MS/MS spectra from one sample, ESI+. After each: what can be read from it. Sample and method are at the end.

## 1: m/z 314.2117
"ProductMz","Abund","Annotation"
"55.0541","657","C4H7+"
"57.0693","330","C4H9+"
"69.0691","337","C5H9+"
"116.0494","430","C8H6N+"
"120.0446","483","C7H6NO+"
"130.0656","1238","C9H8N+"
"144.0458","543",""
"146.0599","485","C9H8NO+"
"158.0604","2104","C10H8NO+"
"159.0683","4553","C10H9NO+•"
"160.0732","690",""
"162.0575","328",""
"172.0766","2732","C11H10NO+"
"174.0548","430","C10H8NO2+"
"183.0669","471",""
"184.0752","509","C12H10NO+"
"186.0934","369",""
"188.0689","335",""
"210.0925","311",""
"216.1037","327",""
"296.1997","746",""
"314.2123","9999","C20H28NO2+ precursor"
Result: Ion C20H28NO2+, likely [M+H]+ of C20H27NO2; structure open. (p = 0.89). RT = 954 s.
Candidates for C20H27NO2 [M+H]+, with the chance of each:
2-((Z)-undec-4'-enyl)-4-hydroxyquinoline N-oxide, CCCCCCC=CCCCc1cc(O)c2ccccc2[n+]1[O-]: 0.30
none of these: 0.70

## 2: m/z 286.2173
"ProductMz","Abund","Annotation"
"77.0384","201",""
"92.0615","269",""
"130.0653","960","C9H8N+"
"144.0810","269","C10H10N+"
"145.0514","300",""
"146.0600","387","C9H8NO+"
"158.0607","774","C10H8NO+"
"159.0676","6171","C10H9NO+•"
"160.0707","384",""
"172.0759","4624","C11H10NO+"
"173.0793","480",""
"184.0761","616",""
"185.0797","554",""
"186.0923","446","C12H12NO+"
"199.0918","235",""
"286.2169","9999","C19H28NO+ precursor"
Result: [M+H]+ of C19H27NO; a weak lead is 2-Decyl-1H-quinolin-4-one, CCCCCCCCCCc1cc(=O)c2ccccc2[nH]1 or something close to it. Likely class: Quinolines and derivatives. (p = 0.58). RT = 955 s.
Candidates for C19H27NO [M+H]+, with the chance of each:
2-Decyl-1H-quinolin-4-one, CCCCCCCCCCc1cc(=O)c2ccccc2[nH]1: 0.58
none of these: 0.42

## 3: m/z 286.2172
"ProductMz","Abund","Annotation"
"68.0124","171",""
"92.0628","269",""
"120.0455","243","C7H6NO+"
"130.0656","1640","C9H8N+"
"131.0696","167",""
"144.0441","336","C9H6NO+"
"144.0821","153",""
"145.0511","341",""
"146.0598","178",""
"158.0603","575","C10H8NO+"
"159.0681","4848","C10H9NO+•"
"160.0716","482",""
"172.0761","3862","C11H10NO+"
"173.0808","587",""
"184.0759","408",""
"185.0793","602",""
"186.0913","302","C12H12NO+"
"286.2170","9999","C19H28NO+ precursor"
Result: [M+H]+ of C19H27NO; a weak lead is 2-Decyl-1H-quinolin-4-one, CCCCCCCCCCc1cc(=O)c2ccccc2[nH]1 or something close to it. Likely class: Quinolines and derivatives. (p = 0.59). RT = 954 s.
Candidates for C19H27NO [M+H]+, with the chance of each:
2-Decyl-1H-quinolin-4-one, CCCCCCCCCCc1cc(=O)c2ccccc2[nH]1: 0.59
none of these: 0.41

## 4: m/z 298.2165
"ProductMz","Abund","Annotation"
"120.0450","191",""
"130.0645","590","C9H8N+"
"144.0454","208",""
"144.0815","329","C10H10N+"
"145.0523","399",""
"158.0614","435",""
"159.0677","3049","C10H9NO+•"
"160.0729","294",""
"172.0759","6323","C11H10NO+"
"173.0807","837",""
"184.0748","367",""
"298.2167","9999","C20H28NO+ precursor"
Result: [M+H]+ of C20H27NO; a weak lead is CCCCCCCCC=CCc1cc(=O)c2ccccc2[nH]1 or something close to it. Likely class: Quinolines and derivatives. (p = 0.51). RT = 956 s.
Candidates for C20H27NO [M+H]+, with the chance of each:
CCCCCCCCC=CCc1cc(=O)c2ccccc2[nH]1: 0.51
2-[(E)-dec-1-enyl]-1-methylquinolin-4-one, CCCCCCCCC=Cc1cc(=O)c2ccccc2n1C: 0.06
2-octyl-1-prop-1-enylquinolin-4-one, CC=Cn1c(CCCCCCCC)cc(=O)c2ccccc21: 0.04
none of these: 0.39

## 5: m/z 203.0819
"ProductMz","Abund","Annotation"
"71.9516","640",""
"77.0389","959","C6H5+ phenyl"
"99.0434","814","C5H7O2+"
"103.0408","1105",""
"103.0620","610",""
"118.0511","407",""
"129.0465","727",""
"130.0287","988",""
"130.0641","1948",""
"156.0656","1192",""
"158.0614","523",""
"167.0673","959",""
"167.1068","959",""
"184.0616","1017",""
"185.0721","9999","C11H9N2O+"
"186.0721","552",""
"203.0812","5029","C11H11N2O2+ precursor"
Result: Likely Vasicinone, O=c1c2ccccc2nc2n1CCC2O (C11H10N2O2, [M+H]+). Likely class: Diazanaphthalenes. This scan alone may not settle the call. (p = 0.83). RT = 955 s.
Candidates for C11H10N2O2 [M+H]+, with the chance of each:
Vasicinone, O=c1c2ccccc2nc2n1CCC2O: 0.83
none of these: 0.17

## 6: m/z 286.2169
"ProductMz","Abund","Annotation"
"68.0114","242",""
"120.0440","518","C7H6NO+"
"130.0662","1910","C9H8N+"
"131.0717","284",""
"144.0454","261",""
"145.0531","405",""
"158.0608","235",""
"159.0684","7812","C10H9NO+•"
"160.0720","859",""
"172.0762","6972","C11H10NO+"
"173.0799","734",""
"183.0677","276",""
"184.0749","1063",""
"185.0807","378",""
"186.0542","942",""
"186.0896","337",""
"286.2171","9999","C19H28NO+ precursor"
Result: Ion C19H28NO+, likely [M+H]+ of C19H27NO; structure open. Likely class: Quinolines and derivatives. This scan alone may not settle the call. (p = 0.75). RT = 954 s.
Candidates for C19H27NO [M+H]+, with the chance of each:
2-Decyl-1H-quinolin-4-one, CCCCCCCCCCc1cc(=O)c2ccccc2[nH]1: 0.12
none of these: 0.88

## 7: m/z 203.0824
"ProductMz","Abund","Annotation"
"54.0323","1061",""
"57.0702","1233",""
"62.0639","1540",""
"77.0399","1540",""
"90.0528","1130",""
"92.0513","890",""
"105.0460","788",""
"115.0536","822","C9H7+"
"116.0493","1712","C8H6N+"
"116.9682","719",""
"121.0655","856","C8H9O+"
"130.0430","1130",""
"130.0639","2602",""
"140.0495","1472","C10H6N+"
"143.0699","925",""
"157.0770","1199","C10H9N2+"
"185.0717","9999","C11H9N2O+"
"186.0731","2363",""
"203.0817","2500","C11H11N2O2+ precursor"
Result: Ion C11H11N2O2+, likely [M+H]+ of C11H10N2O2; structure open. (p = 0.87). RT = 956 s.
Candidates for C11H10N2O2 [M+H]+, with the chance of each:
Vasicinone, O=c1c2ccccc2nc2n1CCC2O: 0.34
3-(2-amino-1H-indol-3-yl)prop-2-enoic acid, Nc1[nH]c2ccccc2c1C=CC(=O)O: 0.03
none of these: 0.63

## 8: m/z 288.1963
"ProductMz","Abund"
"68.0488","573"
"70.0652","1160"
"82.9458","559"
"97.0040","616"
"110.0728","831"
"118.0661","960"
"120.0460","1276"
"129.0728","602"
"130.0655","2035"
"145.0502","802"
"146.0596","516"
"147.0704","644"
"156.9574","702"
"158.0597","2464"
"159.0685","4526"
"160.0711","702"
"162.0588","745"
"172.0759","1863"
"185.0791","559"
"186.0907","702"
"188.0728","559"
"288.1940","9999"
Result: Candidate ion formulas, none certain: C18H26NO2+ 0.74. Top candidate: [M+H]+ of C18H25NO2. Assuming C18H26NO2+: main product ions: 186.0907 C12H12NO+, 172.0759 C11H10NO+, 158.0597 C10H8NO+, 146.0596 C9H8NO+, 130.0655 C9H8N+, 118.0661 C8H8N+, 70.0652 C4H8N+, 68.0488 C4H6N+. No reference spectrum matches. RT = 957 s

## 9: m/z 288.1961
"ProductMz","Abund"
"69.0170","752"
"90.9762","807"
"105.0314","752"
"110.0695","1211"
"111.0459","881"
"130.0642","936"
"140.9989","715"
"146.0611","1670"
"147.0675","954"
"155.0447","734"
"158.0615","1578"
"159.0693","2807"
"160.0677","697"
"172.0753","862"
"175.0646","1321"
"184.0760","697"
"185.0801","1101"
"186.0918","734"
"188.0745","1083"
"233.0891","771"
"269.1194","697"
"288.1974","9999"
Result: Ion formula probably C18H26NO2+. RT = 957 s

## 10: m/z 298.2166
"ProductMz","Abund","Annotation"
"105.0332","354",""
"117.0573","492",""
"130.0653","1326","C9H8N+"
"144.0819","388",""
"145.0527","1175","C9H7NO+•"
"158.0596","713","C10H8NO+"
"159.0691","3098","C10H9NO+•"
"160.0743","838",""
"172.0759","9999","C11H10NO+"
"173.0799","938",""
"184.0733","588",""
"198.0919","463","C13H12NO+"
"210.0898","392",""
"298.2166","9960","C20H28NO+ precursor"
Result: [M+H]+ of C20H27NO; a weak lead is CCCCCCCCC=CCc1cc(=O)c2ccccc2[nH]1 or something close to it. Likely class: Quinolines and derivatives. (p = 0.50). RT = 953 s.
Candidates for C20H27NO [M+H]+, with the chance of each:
CCCCCCCCC=CCc1cc(=O)c2ccccc2[nH]1: 0.50
2-[(E)-dec-1-enyl]-1-methylquinolin-4-one, CCCCCCCCC=Cc1cc(=O)c2ccccc2n1C: 0.06
2-octyl-1-prop-1-enylquinolin-4-one, CC=Cn1c(CCCCCCCC)cc(=O)c2ccccc21: 0.04
none of these: 0.40

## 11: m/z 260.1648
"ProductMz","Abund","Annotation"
"57.0526","195",""
"77.0375","179",""
"102.0460","222",""
"104.0492","477","C7H6N+"
"105.0582","206",""
"106.0379","211",""
"118.0670","347",""
"130.0647","547","C9H8N+"
"132.0448","255","C8H6NO+"
"132.0828","184",""
"133.0527","536","C8H7NO+•"
"136.9215","553",""
"146.0601","3772","C9H8NO+"
"147.0694","2553",""
"148.0726","303",""
"163.1511","228",""
"175.0640","2439","C10H9NO2+•"
"188.0707","862","C11H10NO2+"
"189.0735","276",""
"200.0582","200",""
"213.1669","217",""
"260.1646","9999","C16H22NO2+ precursor"
Result: [M+H]+ of C16H21NO2; a weak lead is 2-heptyl-3-hydroxy-4(1H)-Quinolone, CCCCCCCc1nc2ccccc2c(O)c1O or something close to it. This scan alone may not settle the call. (p = 0.69). RT = 954 s.
Candidates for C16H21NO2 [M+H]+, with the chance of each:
2-heptyl-3-hydroxy-4(1H)-Quinolone, CCCCCCCc1nc2ccccc2c(O)c1O: 0.39
none of these: 0.61

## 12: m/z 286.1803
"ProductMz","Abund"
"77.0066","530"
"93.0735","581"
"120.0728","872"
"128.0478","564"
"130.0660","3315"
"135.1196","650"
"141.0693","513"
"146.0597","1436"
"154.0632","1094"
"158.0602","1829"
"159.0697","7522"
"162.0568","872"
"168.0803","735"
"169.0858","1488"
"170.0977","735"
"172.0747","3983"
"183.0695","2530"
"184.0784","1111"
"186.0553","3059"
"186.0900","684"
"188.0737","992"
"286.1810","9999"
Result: Ion C18H24NO2+, likely [M+H]+ of C18H23NO2; structure open. RT = 958 s

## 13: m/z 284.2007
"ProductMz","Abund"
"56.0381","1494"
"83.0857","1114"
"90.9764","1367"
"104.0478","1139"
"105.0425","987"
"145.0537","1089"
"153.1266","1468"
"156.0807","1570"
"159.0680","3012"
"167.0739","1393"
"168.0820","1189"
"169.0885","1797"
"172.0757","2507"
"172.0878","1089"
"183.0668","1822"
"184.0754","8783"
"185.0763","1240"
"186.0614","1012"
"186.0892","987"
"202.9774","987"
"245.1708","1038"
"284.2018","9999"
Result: Candidate ion formulas, none certain: C19H26NO+ 0.67. Top candidate: [M+H]+ of C19H25NO. Assuming C19H26NO+: peaks explained: 184.0754 C12H10NO+, 172.0757 C11H10NO+, 168.0820 C12H10N+, 156.0807 C11H10N+, 83.0857 C6H11+. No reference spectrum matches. RT = 957 s

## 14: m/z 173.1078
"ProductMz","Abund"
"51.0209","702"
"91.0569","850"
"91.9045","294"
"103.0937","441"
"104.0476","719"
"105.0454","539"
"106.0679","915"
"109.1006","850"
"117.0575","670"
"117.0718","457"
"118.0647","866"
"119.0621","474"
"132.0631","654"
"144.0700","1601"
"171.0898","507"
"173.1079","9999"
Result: Ion formula probably C11H13N2+. RT = 953 s

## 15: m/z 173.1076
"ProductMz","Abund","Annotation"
"56.0488","1261","C3H6N+"
"70.0651","1003","C4H8N+"
"71.0497","1404",""
"71.0849","1146",""
"76.0311","1232","C6H4+•"
"77.0395","688","C6H5+"
"78.0347","1175","C5H4N+"
"91.0544","1805","C7H7+"
"92.0584","1060",""
"95.0856","602","C7H11+"
"103.0427","1060","C7H5N+•"
"105.0454","602","C6H5N2+"
"106.0408","945",""
"114.9427","802",""
"117.0587","1548",""
"118.0659","2148","C8H8N+"
"119.0685","774",""
"130.0392","888",""
"133.0880","859",""
"144.0693","2981","C9H8N2+•"
"171.1026","1117",""
"173.1084","9999",""
Result: Ion formula probably C11H13N2+. (p = 0.85). RT = 955 s

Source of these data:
Organism or sample type: Pseudomonas aeruginosa
Mass spectrometer: timsTOF Pro
Medium: LB medium
Method: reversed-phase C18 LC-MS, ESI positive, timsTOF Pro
Time: grown to OD600 about 2
Strain: isolate MHH16563
Extract: methanol
Material: bacterial cell pellet
Project: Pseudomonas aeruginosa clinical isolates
